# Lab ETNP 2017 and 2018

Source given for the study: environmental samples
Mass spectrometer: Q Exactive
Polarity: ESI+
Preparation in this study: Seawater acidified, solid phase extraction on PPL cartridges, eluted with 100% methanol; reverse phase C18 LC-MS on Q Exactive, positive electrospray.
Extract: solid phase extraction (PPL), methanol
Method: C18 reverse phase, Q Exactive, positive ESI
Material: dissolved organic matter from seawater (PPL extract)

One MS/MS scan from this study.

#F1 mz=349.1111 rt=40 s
349.1100  100.0 "C12H22NaO10+ (precursor)"; 203.0529  4.9 "C6H12NaO6+ (C6H10O4 lost)"; 217.0681  4.4 "C7H14NaO6+ (C5H8O4 lost)"; 331.1566  3.7; 135.0443  2.9 "C8H7O2+"; 259.0784  2.5 "C9H16NaO7+ (C3H6O3 lost)"; 317.0839  2.3 "C11H18NaO9+ (CH4O lost)"; 152.0705  2.0; 173.0421  1.9 "C5H10NaO5+ (C7H12O5 lost)"; 134.0601  1.8; 299.1249  1.7; 110.0600  1.7; 194.0817  1.6; 195.0655  1.6 "C10H11O4+ (C2H11NaO6 lost)"; 187.0576  1.6 "C6H12NaO5+ (C6H10O5 lost)"; 83.0495  1.6 "C5H7O+"; 111.0442  1.5 "C6H7O2+"; 128.0708  1.5; 305.1489  1.4; 254.1022  1.3; 331.0958  1.3; 331.1250  1.0
Result: Tentative composition C12H22NaO10+. Likely class: Organooxygen compounds.
Structure candidates for C12H22O10 [M+Na]+, most likely first: Neohesperidose, CC1OC(OC2C(O)OC(CO)C(O)C2O)C(O)C(O)C1O, p=19%; CC1OC(OC2OC(CO)C(O)C(O)C2O)C(O)C(O)C1O, p=4%; beta-Glcp-(1->3)-Fucp, CC1OC(O)C(O)C(OC2OC(CO)C(O)C(O)C2O)C1O, p=4%; something else, p=73%
